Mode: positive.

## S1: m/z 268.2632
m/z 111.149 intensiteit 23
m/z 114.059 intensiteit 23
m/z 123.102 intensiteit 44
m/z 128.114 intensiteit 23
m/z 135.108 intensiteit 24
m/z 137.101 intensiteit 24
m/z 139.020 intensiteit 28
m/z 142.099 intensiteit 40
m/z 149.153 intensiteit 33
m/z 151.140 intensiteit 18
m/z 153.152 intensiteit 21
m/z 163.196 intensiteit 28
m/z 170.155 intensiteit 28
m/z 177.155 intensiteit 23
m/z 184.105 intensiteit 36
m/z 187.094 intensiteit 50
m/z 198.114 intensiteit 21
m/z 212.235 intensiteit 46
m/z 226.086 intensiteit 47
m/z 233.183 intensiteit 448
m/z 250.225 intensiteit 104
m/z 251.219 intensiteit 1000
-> The ion is C17H34NO+. A better scan would help confirm this. Some main peaks are unassigned, so the spectrum may be mixed. RT 1663 s.

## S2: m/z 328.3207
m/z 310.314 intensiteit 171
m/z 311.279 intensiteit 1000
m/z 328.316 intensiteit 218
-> The ion is C20H42NO2+. RT 1668 s.

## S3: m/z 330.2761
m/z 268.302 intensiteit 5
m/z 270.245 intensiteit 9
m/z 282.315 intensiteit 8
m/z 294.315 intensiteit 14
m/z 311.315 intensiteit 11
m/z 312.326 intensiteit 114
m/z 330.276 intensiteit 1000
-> The ion is C20H37NNaO+. Another ion of the same compound would help confirm this. RT 1606 s.

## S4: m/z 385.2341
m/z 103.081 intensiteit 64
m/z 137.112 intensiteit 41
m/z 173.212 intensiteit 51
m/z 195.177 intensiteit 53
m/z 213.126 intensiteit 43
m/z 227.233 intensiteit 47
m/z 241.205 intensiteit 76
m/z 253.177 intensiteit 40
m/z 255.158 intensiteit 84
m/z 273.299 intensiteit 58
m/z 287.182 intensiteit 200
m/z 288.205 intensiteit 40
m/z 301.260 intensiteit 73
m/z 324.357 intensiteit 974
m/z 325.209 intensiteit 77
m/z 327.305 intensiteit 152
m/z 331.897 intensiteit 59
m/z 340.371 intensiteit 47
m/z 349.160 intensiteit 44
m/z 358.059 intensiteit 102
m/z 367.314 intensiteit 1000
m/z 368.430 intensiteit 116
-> The ion is C22H34NaO4+. A better scan would help confirm this. RT 1610 s.

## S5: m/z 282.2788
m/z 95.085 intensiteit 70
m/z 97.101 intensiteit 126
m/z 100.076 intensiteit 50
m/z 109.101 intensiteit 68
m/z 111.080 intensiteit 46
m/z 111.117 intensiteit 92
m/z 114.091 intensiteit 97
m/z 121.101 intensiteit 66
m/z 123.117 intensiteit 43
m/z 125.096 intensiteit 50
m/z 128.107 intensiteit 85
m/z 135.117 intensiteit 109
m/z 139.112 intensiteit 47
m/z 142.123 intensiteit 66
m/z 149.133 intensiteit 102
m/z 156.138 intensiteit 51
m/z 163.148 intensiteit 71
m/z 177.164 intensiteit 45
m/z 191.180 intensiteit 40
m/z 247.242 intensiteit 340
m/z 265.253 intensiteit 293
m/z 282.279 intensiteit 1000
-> A weak lead: FA 18:1 amide, C18H35NO, [M+H]+. RT 1604 s.
Peak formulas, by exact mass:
  95.085 C7H11+
  97.101 C7H13+
  100.076 C5H10NO+
  109.101 C8H13+
  111.080 C7H11O+
  111.117 C8H15+
  114.091 C6H12NO+
  121.101 C9H13+
  123.117 C9H15+
  125.096 C8H13O+
  128.107 C7H14NO+
  135.117 C10H15+
  139.112 C9H15O+
  142.123 C8H16NO+
  149.133 C11H17+
  156.138 C9H18NO+
  247.242 C18H31+ (loss of H2O + NH3)
  265.253 C18H33O+ (loss of NH3)
  282.279 precursor

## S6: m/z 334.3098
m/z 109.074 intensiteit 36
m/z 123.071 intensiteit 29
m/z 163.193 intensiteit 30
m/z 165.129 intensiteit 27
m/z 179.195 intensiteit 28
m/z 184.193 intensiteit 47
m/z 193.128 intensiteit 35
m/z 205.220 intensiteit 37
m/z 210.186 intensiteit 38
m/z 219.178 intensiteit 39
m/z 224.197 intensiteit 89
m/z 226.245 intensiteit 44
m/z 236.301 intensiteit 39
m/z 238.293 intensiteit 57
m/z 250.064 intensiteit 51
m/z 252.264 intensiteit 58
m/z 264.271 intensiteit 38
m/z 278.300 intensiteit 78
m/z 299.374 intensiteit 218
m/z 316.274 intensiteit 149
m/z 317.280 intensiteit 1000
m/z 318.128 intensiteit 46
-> Best ion formula, uncertain: C22H40NO+. RT 1664 s.

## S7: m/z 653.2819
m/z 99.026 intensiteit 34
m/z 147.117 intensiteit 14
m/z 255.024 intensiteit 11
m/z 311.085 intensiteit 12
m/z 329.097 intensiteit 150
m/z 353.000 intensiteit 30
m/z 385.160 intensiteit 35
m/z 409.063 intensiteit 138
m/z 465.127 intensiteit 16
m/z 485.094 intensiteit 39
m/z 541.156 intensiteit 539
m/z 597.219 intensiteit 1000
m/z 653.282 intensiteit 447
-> Neutral losses: C4H8 to 597.219. Tentative formulas, best first: C36H40F3N2O6+, score 0.41. RT 1681 s.

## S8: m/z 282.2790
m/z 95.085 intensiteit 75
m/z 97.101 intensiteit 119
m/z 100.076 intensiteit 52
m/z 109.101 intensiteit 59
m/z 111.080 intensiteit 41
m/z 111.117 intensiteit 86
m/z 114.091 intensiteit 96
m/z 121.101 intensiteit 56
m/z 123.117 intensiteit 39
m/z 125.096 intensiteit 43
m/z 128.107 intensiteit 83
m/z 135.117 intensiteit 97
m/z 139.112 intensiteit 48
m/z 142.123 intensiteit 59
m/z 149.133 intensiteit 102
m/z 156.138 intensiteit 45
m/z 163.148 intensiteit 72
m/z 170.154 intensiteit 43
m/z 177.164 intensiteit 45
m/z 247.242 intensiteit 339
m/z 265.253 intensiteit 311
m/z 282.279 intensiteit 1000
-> A weak lead: FA 18:1 amide, C18H35NO, [M+H]+. RT 1665 s.
Peak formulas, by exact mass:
  95.085 C7H11+
  97.101 C7H13+
  100.076 C5H10NO+
  109.101 C8H13+
  111.080 C7H11O+
  111.117 C8H15+
  114.091 C6H12NO+
  121.101 C9H13+
  123.117 C9H15+
  125.096 C8H13O+
  128.107 C7H14NO+
  135.117 C10H15+
  139.112 C9H15O+
  142.123 C8H16NO+
  149.133 C11H17+
  156.138 C9H18NO+
  170.154 C10H20NO+
  247.242 C18H31+ (loss of H2O + NH3)
  265.253 C18H33O+ (loss of NH3)
  282.279 precursor

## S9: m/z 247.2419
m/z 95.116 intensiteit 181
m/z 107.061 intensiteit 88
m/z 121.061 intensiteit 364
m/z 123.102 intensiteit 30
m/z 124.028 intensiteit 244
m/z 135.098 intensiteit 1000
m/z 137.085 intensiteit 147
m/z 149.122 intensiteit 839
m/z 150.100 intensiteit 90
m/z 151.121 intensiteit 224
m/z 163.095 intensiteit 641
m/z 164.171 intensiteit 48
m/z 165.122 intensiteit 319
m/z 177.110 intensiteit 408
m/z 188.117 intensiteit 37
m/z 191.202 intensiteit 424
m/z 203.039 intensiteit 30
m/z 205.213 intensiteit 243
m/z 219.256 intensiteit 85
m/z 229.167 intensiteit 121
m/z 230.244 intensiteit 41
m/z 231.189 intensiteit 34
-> The ion is C18H31+. A better scan would help confirm this. Some main peaks are unassigned, so the spectrum may be mixed. RT 1654 s.

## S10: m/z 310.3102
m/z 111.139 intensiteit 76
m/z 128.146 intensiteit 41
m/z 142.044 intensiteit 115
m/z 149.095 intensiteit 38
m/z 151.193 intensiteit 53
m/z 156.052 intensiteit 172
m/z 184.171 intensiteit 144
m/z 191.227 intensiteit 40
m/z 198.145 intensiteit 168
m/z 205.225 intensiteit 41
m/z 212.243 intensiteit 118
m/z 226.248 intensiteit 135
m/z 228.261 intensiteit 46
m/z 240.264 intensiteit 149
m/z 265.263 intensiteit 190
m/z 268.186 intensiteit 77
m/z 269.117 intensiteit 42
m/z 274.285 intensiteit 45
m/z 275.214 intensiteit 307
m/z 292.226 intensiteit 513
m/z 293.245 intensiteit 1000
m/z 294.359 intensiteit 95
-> Best ion formula, uncertain: C20H40NO+. RT 1642 s.

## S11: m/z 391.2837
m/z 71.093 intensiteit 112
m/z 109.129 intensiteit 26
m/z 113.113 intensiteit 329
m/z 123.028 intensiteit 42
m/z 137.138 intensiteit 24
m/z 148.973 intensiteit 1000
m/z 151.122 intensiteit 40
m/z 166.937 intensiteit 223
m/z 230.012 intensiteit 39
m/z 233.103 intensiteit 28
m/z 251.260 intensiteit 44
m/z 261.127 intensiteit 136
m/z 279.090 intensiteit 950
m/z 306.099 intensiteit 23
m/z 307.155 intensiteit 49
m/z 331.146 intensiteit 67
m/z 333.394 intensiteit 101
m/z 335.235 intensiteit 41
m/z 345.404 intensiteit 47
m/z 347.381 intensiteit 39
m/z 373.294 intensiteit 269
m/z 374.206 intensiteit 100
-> Best ion formula, uncertain: C24H39O4+. A better scan would help confirm this. Some main peaks are unassigned, so the spectrum may be mixed. RT 1626 s.

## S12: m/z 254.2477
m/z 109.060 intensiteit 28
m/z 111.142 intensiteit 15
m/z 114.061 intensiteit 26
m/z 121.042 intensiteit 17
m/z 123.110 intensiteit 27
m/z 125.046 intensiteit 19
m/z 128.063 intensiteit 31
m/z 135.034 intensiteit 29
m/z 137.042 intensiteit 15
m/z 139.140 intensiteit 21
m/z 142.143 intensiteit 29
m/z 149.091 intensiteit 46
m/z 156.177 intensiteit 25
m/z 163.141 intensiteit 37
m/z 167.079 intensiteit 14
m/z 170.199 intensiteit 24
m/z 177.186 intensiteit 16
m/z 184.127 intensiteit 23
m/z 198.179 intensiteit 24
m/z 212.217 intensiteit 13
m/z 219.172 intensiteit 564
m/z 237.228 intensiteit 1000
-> The ion is C16H32NO+. A better scan would help confirm this. Some main peaks are unassigned, so the spectrum may be mixed. RT 1633 s.

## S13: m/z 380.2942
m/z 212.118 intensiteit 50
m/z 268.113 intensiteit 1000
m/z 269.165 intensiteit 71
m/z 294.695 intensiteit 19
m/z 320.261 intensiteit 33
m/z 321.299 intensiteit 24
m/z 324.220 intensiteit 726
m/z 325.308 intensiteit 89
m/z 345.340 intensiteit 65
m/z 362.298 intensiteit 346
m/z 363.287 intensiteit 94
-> The ion is C26H38NO+. A better scan would help confirm this. RT 1613 s.

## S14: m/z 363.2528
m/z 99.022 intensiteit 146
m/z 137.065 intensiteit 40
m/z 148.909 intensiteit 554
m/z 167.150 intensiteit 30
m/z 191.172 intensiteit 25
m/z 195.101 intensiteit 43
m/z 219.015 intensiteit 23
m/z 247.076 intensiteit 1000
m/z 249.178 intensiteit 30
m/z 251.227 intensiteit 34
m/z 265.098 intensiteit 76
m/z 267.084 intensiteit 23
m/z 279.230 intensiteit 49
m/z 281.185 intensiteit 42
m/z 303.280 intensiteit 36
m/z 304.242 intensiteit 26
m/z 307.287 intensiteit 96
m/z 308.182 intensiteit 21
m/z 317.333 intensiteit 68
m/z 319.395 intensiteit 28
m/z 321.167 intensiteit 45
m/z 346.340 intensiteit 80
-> Best ion formula, uncertain: C22H35O4+. A better scan would help confirm this. Some main peaks are unassigned, so the spectrum may be mixed. RT 1641 s.

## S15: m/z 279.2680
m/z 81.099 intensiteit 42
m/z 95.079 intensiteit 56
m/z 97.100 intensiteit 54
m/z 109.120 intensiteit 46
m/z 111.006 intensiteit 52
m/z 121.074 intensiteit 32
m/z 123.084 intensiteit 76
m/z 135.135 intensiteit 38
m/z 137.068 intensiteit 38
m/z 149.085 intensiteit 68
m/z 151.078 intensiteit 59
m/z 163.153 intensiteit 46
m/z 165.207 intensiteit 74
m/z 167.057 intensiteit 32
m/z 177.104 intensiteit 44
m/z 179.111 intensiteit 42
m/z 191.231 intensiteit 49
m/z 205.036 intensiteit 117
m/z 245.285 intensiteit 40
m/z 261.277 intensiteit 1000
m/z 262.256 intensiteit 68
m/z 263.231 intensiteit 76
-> The ion is C19H35O+. A better scan would help confirm this. Some main peaks are unassigned, so the spectrum may be mixed. RT 1619 s.

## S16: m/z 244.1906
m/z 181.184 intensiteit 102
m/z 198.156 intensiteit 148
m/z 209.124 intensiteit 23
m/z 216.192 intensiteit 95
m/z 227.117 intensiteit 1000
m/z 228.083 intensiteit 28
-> Best ion formula, uncertain: C13H26NO3+. A better scan would help confirm this. Some main peaks are unassigned, so the spectrum may be mixed. RT 1671 s.

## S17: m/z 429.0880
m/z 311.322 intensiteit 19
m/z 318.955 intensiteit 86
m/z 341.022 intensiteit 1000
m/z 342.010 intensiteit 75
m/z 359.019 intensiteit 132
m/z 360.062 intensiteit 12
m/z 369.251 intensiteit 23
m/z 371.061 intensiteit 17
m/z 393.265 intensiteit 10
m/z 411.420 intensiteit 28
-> Likely siloxane background ion. A better scan would help confirm this. RT 1603 s.

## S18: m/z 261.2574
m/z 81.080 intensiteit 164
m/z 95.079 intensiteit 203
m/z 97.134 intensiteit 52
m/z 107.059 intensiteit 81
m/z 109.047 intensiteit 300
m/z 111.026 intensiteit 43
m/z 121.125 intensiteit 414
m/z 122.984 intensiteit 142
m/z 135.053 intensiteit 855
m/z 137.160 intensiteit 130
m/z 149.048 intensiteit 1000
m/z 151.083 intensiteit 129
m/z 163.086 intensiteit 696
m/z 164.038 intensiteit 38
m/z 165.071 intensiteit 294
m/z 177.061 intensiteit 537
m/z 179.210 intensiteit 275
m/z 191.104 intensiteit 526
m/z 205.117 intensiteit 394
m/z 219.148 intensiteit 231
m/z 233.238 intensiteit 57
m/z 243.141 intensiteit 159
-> Best ion formula, uncertain: C19H33+. A better scan would help confirm this. Some main peaks are unassigned, so the spectrum may be mixed. RT 1636 s.

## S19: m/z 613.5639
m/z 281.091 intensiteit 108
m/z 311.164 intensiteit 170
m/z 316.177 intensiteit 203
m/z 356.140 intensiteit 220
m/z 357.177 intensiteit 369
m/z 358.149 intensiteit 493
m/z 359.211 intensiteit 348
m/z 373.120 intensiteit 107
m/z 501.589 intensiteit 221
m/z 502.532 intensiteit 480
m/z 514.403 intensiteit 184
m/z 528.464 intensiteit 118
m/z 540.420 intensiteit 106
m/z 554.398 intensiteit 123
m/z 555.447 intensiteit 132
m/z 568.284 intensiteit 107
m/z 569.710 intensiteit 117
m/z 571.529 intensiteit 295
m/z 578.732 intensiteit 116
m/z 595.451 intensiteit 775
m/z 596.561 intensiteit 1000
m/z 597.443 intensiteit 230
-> Best ion formula, uncertain: C38H74N2NaO2+. Another ion of the same compound would help confirm this. Some main peaks are unassigned, so the spectrum may be mixed. RT 1662 s.

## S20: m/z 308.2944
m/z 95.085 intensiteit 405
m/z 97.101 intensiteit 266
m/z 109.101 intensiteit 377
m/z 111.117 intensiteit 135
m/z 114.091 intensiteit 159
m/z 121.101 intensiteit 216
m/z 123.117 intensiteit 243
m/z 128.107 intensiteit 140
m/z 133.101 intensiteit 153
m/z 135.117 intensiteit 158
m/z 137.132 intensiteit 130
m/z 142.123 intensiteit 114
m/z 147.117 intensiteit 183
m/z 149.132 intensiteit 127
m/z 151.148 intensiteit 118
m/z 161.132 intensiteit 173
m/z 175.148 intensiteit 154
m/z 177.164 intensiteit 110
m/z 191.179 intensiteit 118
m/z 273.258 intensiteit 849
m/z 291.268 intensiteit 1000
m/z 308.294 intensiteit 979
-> Likely the lipid FA 20:2 amide (C20H37NO, [M+H]+). RT 1668 s.
Peak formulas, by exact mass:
  95.085 C7H11+
  97.101 C7H13+
  109.101 C8H13+
  111.117 C8H15+
  114.091 C6H12NO+
  121.101 C9H13+
  123.117 C9H15+
  128.107 C7H14NO+
  133.101 C10H13+
  135.117 C10H15+
  137.132 C10H17+
  142.123 C8H16NO+
  147.117 C11H15+
  149.132 C11H17+
  151.148 C11H19+
  161.132 C12H17+
  177.164 C13H21+
  191.179 C14H23+
  273.258 C20H33+ (loss of H2O + NH3)
  291.268 C20H35O+ (loss of NH3)
  308.294 precursor

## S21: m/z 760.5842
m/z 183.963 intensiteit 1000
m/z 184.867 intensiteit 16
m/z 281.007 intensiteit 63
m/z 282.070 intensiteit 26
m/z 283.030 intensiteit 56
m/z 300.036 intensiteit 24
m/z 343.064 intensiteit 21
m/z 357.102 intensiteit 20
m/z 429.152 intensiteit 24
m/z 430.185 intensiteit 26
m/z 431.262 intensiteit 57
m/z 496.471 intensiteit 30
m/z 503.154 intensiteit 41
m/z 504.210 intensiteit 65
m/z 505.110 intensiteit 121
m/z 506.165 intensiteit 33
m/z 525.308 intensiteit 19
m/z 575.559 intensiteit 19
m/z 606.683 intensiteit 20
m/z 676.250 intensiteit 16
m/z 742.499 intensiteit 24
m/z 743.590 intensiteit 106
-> The ion is C42H83NO8P+. RT 1660 s.

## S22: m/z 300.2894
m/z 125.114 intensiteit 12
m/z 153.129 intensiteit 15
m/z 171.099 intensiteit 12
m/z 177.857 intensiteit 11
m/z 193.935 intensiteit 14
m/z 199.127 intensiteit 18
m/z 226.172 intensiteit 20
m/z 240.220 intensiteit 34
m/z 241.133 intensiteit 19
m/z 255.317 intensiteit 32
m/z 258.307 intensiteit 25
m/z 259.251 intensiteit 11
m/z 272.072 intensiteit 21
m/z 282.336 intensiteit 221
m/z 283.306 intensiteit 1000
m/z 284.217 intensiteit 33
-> The ion is C18H38NO2+. Some main peaks are unassigned, so the spectrum may be mixed. RT 1678 s.

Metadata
Organism or sample type: Homo sapiens
Instrument: LTQ Orbitrap Velos
Time: 24 hours
Treatment: icMERS-CoV infection
Material: Calu-3 2B4 cells
Method: lipidomics, positive mode
Data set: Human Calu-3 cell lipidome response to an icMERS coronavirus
